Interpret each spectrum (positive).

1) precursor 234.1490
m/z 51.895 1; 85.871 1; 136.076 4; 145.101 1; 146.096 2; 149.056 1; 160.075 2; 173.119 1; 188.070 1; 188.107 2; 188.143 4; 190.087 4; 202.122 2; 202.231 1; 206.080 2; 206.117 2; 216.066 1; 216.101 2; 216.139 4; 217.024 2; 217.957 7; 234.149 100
The ion is C14H20NO2+. RT 2.8 min.

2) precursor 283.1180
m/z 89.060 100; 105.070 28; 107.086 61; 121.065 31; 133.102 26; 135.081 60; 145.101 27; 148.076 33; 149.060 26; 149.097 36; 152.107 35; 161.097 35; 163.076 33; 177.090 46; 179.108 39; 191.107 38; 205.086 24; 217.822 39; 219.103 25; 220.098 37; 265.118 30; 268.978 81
Ion formula probably C14H19O6+. RT 2.8 min.
Peak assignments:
m/z 89.060 C4H9O2+
m/z 105.070 C8H9+
m/z 107.086 C8H11+
m/z 121.065 C8H9O+
m/z 133.102 C10H13+
m/z 135.081 C9H11O+
m/z 145.101 C11H13+
m/z 149.060 C9H9O2+
m/z 149.097 C10H13O+
m/z 161.097 C11H13O+
m/z 163.076 C10H11O2+
m/z 179.108 C11H15O2+
m/z 191.107 C12H15O2+
m/z 205.086 C12H13O3+
m/z 219.103 C13H15O3+

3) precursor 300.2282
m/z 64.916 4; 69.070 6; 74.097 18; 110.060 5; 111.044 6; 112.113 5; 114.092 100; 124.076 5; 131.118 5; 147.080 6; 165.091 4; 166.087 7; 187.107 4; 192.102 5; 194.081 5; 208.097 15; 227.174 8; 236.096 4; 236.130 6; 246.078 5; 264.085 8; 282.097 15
Ion C15H30N3O3+, likely [M+H]+ of C15H29N3O3; structure open. This scan alone may not settle the call. RT 2.8 min.
Peak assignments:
m/z 69.070 C5H9+
m/z 74.097 C4H12N+
m/z 110.060 C6H8NO+
m/z 111.044 C6H7O2+
m/z 112.113 C7H14N+
m/z 114.092 C6H12NO+
m/z 124.076 C7H10NO+
m/z 131.118 C6H15N2O+
m/z 147.080 C10H11O+
m/z 165.091 C10H13O2+
m/z 187.107 C8H15N2O3+

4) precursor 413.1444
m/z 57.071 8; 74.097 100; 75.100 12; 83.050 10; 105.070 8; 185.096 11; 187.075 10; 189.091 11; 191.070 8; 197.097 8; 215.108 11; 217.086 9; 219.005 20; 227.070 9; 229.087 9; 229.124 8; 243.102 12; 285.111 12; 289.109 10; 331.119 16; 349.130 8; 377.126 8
Ion formula probably C19H25O10+. Much of the strong signal is not assigned to this ion. RT 2.9 min.

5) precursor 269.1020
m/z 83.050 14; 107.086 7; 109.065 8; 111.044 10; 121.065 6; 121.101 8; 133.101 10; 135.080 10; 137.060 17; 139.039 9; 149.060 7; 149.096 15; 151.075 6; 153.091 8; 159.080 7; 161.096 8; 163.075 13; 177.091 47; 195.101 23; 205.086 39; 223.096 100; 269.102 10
Ion C13H17O6+, likely [M+H]+ of C13H16O6; structure open. RT 3.0 min.
Peak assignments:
m/z 83.050 C5H7O+
m/z 107.086 C8H11+
m/z 109.065 C7H9O+
m/z 111.044 C6H7O2+
m/z 121.065 C8H9O+
m/z 121.101 C9H13+
m/z 133.101 C10H13+
m/z 135.080 C9H11O+
m/z 137.060 C8H9O2+
m/z 139.039 C7H7O3+
m/z 149.060 C9H9O2+
m/z 149.096 C10H13O+
m/z 151.075 C9H11O2+
m/z 153.091 C9H13O2+
m/z 159.080 C11H11O+
m/z 161.096 C11H13O+
m/z 163.075 C10H11O2+
m/z 177.091 C11H13O2+
m/z 205.086 C12H13O3+
m/z 269.102 C13H17O6+ (precursor)

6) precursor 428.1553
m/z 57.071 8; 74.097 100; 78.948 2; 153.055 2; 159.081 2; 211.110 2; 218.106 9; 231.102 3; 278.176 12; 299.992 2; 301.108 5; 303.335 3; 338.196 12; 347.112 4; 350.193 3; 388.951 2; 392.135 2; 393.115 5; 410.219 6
Ion formula probably C19H26NO10+. This ion alone may not settle the call. RT 3.0 min.
Peak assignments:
m/z 57.071 C4H9+
m/z 278.176 C16H24NO3+
m/z 301.108 C17H17O5+

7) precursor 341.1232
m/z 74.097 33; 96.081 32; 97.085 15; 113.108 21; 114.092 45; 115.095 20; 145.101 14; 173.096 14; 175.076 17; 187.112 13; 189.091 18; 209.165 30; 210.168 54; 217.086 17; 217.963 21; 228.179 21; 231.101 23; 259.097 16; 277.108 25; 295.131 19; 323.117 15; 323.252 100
Ion formula probably C16H21O8+. RT 3.0 min.

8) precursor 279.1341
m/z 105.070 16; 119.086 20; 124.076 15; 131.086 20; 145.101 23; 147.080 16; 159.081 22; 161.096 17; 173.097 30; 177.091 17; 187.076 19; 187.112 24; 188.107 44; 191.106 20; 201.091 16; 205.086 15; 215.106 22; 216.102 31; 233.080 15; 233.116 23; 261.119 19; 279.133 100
Ion formula probably C14H19N2O4+. This scan alone may not settle the call. RT 3.0 min.
Peak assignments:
m/z 105.070 C8H9+
m/z 119.086 C9H11+
m/z 124.076 C7H10NO+
m/z 131.086 C10H11+
m/z 145.101 C11H13+
m/z 147.080 C10H11O+
m/z 159.081 C11H11O+
m/z 161.096 C11H13O+
m/z 173.097 C12H13O+
m/z 177.091 C11H13O2+
m/z 187.076 C12H11O2+
m/z 187.112 C13H15O+
m/z 188.107 C12H14NO+
m/z 201.091 C13H13O2+
m/z 205.086 C12H13O3+
m/z 216.102 C13H14NO2+
m/z 233.080 C13H13O4+
m/z 279.133 C14H19N2O4+ (precursor)

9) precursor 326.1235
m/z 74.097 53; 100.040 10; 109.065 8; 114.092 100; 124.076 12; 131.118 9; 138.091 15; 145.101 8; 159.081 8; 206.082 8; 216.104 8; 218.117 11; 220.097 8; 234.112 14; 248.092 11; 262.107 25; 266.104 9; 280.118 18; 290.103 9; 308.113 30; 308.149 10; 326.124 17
Ion C15H20NO7+, likely [M+H]+ of C15H19NO7; structure open. This scan alone may not settle the call. RT 3.0 min.
Peak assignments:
m/z 74.097 C4H12N+
m/z 100.040 C4H6NO2+
m/z 109.065 C7H9O+
m/z 114.092 C6H12NO+
m/z 124.076 C7H10NO+
m/z 138.091 C8H12NO+
m/z 145.101 C11H13+
m/z 159.081 C11H11O+
m/z 206.082 C11H12NO3+
m/z 218.117 C13H16NO2+
m/z 220.097 C12H14NO3+
m/z 234.112 C13H16NO3+
m/z 248.092 C13H14NO4+
m/z 266.104 C13H16NO5+
m/z 280.118 C14H18NO5+
m/z 290.103 C15H16NO5+
m/z 308.113 C15H18NO6+
m/z 326.124 C15H20NO7+ (precursor)

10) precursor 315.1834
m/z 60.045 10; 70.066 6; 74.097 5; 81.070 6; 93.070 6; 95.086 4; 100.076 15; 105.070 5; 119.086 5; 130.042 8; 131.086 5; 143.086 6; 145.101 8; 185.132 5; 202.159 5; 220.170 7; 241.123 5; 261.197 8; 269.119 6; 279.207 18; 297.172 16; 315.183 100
Neutral losses: HCl to 279.207. Small ions: 143.086 C11H11+, 131.086 C10H11+, 119.086 C9H11+, 105.070 C8H9+, 100.076 C5H10NO+, 95.086 C7H11+, 93.070 C7H9+, 81.070 C6H9+, 74.097 C4H12N+, 70.066 C4H8N+. No formula scored well. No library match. RT 3.1 min.

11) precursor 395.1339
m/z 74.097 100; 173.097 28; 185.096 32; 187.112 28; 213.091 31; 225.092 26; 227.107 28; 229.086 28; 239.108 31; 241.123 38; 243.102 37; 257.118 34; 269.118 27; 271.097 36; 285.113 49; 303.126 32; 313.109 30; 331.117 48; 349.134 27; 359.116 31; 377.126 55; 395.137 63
Ion C19H23O9+, likely [M+H]+ of C19H22O9; structure open. RT 3.1 min.
Peak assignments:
m/z 173.097 C12H13O+
m/z 185.096 C13H13O+
m/z 187.112 C13H15O+
m/z 213.091 C14H13O2+
m/z 225.092 C15H13O2+
m/z 227.107 C15H15O2+
m/z 229.086 C14H13O3+
m/z 239.108 C16H15O2+
m/z 241.123 C16H17O2+
m/z 243.102 C15H15O3+
m/z 257.118 C16H17O3+
m/z 269.118 C17H17O3+
m/z 271.097 C16H15O4+
m/z 285.113 C17H17O4+
m/z 395.137 C19H23O9+ (precursor)

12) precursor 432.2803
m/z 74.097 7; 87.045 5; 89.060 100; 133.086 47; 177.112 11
Likely Nonaethylene glycol, OCCOCCOCCOCCOCCOCCOCCOCCOCCO (C18H38O10, [M+NH4]+). Class: Organooxygen compounds. RT 3.1 min.
Candidates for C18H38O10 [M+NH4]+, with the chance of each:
0.87 Nonaethylene glycol, OCCOCCOCCOCCOCCOCCOCCOCCOCCO
0.13 other
Peak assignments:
m/z 87.045 C4H7O2+
m/z 89.060 C4H9O2+
m/z 133.086 C6H13O3+
m/z 177.112 C8H17O4+

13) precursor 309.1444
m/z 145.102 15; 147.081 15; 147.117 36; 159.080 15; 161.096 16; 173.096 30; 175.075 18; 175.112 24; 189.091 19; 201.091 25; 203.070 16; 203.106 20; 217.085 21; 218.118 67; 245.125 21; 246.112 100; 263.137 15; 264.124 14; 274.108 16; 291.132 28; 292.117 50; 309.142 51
Neutral losses: H2O + NH3 to 274.108, CH3NO to 264.124. Small ions: 161.096 C11H13O+, 147.117 C11H15+, 145.102 C11H13+. No formula scored well. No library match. RT 3.1 min.

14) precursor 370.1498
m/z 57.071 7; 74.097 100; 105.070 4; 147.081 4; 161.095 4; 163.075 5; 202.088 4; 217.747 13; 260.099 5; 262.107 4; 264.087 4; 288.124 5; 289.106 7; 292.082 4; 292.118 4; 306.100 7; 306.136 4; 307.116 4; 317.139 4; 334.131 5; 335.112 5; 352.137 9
Ion formula probably C17H24NO8+. RT 3.1 min.
Peak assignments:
m/z 57.071 C4H9+
m/z 74.097 C4H12N+
m/z 147.081 C10H11O+
m/z 264.087 C13H14NO5+
m/z 288.124 C16H18NO4+
m/z 292.082 C14H14NO6+
m/z 335.112 C17H19O7+

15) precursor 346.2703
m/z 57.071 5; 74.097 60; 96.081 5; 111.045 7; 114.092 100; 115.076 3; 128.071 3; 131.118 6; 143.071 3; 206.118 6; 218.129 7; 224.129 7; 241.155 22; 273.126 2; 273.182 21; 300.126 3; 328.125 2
Tentative formulas, best first: C17H36N3O4+ (score 0.54, explains 63%). If C17H36N3O4+: fragments: 273.182 C13H25N2O4+, 131.118 C6H15N2O+, 114.092 C6H12NO+, 111.045 C6H7O2+, 96.081 C6H10N+, 74.097 C4H12N+, 57.071 C4H9+. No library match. RT 3.2 min.

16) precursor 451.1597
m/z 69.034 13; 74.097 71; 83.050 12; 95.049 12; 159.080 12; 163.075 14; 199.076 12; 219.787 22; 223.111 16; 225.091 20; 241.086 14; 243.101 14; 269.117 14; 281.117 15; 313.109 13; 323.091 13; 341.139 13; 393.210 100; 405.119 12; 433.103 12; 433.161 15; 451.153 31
Neutral losses: C2H6O to 405.119. Small ions: 159.080 C11H11O+, 95.049 C6H7O+, 83.050 C5H7O+, 74.097 C4H12N+. No formula scored well. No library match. RT 3.2 min.

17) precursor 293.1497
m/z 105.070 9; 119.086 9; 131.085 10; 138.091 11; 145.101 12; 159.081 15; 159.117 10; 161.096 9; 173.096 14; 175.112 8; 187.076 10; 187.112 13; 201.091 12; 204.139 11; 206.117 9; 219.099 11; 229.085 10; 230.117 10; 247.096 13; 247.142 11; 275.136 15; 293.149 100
Ion formula probably C15H21N2O4+. RT 3.2 min.
Peak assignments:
m/z 105.070 C8H9+
m/z 119.086 C9H11+
m/z 131.085 C10H11+
m/z 138.091 C8H12NO+
m/z 145.101 C11H13+
m/z 159.081 C11H11O+
m/z 159.117 C12H15+
m/z 161.096 C11H13O+
m/z 173.096 C12H13O+
m/z 175.112 C12H15O+
m/z 187.076 C12H11O2+
m/z 187.112 C13H15O+
m/z 201.091 C13H13O2+
m/z 204.139 C13H18NO+
m/z 229.085 C14H13O3+
m/z 247.096 C14H15O4+
m/z 293.149 C15H21N2O4+ (precursor)

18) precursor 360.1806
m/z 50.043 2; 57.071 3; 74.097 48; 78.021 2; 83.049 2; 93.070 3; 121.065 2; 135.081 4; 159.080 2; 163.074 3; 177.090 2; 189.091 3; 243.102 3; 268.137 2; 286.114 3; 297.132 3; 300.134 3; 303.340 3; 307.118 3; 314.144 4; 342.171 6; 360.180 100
Ion C20H26NO5+, likely [M+H]+ of C20H25NO5; structure open. RT 3.2 min.
Candidates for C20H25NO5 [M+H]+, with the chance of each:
0.35 CCN(CC)Cc1c(O)ccc(C(=O)COc2cccc(OC)c2)c1O
0.65 other
Peak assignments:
m/z 57.071 C4H9+
m/z 74.097 C4H12N+
m/z 83.049 C5H7O+
m/z 93.070 C7H9+
m/z 121.065 C8H9O+
m/z 135.081 C9H11O+
m/z 189.091 C12H13O2+
m/z 243.102 C15H15O3+
m/z 342.171 C20H24NO4+
m/z 360.180 C20H26NO5+ (precursor)

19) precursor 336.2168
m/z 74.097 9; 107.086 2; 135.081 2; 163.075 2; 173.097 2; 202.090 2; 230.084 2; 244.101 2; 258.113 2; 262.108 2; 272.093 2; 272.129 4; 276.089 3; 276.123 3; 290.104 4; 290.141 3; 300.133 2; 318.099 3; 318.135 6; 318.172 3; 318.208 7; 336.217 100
The ion is C19H30NO4+. RT 3.2 min.

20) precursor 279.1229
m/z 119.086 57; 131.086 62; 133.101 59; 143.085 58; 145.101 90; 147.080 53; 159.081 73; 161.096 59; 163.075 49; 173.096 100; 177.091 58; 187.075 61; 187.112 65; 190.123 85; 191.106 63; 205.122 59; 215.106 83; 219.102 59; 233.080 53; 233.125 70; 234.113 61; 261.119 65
The ion is C15H19O5+. This scan alone may not settle the call. RT 3.2 min.
Peak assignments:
m/z 119.086 C9H11+
m/z 131.086 C10H11+
m/z 133.101 C10H13+
m/z 143.085 C11H11+
m/z 145.101 C11H13+
m/z 147.080 C10H11O+
m/z 159.081 C11H11O+
m/z 161.096 C11H13O+
m/z 163.075 C10H11O2+
m/z 173.096 C12H13O+
m/z 177.091 C11H13O2+
m/z 187.075 C12H11O2+
m/z 187.112 C13H15O+
m/z 191.106 C12H15O2+
m/z 205.122 C13H17O2+
m/z 219.102 C13H15O3+

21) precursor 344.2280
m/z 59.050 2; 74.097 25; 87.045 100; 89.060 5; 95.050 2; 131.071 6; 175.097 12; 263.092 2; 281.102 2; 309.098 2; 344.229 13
Ion formula probably C14H34NO8+. RT 3.2 min.
Peak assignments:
m/z 87.045 C4H7O2+
m/z 89.060 C4H9O2+
m/z 131.071 C6H11O3+
m/z 175.097 C8H15O4+
m/z 344.229 C14H34NO8+ (precursor)

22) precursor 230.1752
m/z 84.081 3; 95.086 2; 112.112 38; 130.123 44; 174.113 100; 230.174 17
Likely Icaridin, CCC(C)OC(=O)N1CCCCC1CCO (C12H23NO3, [M+H]+). Class: Piperidines. RT 3.3 min.
Candidates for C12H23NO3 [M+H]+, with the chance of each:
0.81 Icaridin, CCC(C)OC(=O)N1CCCCC1CCO
0.19 other
Peak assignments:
m/z 112.112 C7H14N+
m/z 130.123 C7H16NO+
m/z 174.113 C8H16NO3+
m/z 230.174 C12H24NO3+ (precursor)

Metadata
Source given for the study: environmental samples
Acquired on: Q Exactive HF
Preparation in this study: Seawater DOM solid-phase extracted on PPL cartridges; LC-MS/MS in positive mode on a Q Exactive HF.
Method: LC-MS/MS positive mode, Q Exactive HF
Extract: PPL solid-phase extraction
Setting: incubation experiment E3
Material: seawater dissolved organic matter
Title: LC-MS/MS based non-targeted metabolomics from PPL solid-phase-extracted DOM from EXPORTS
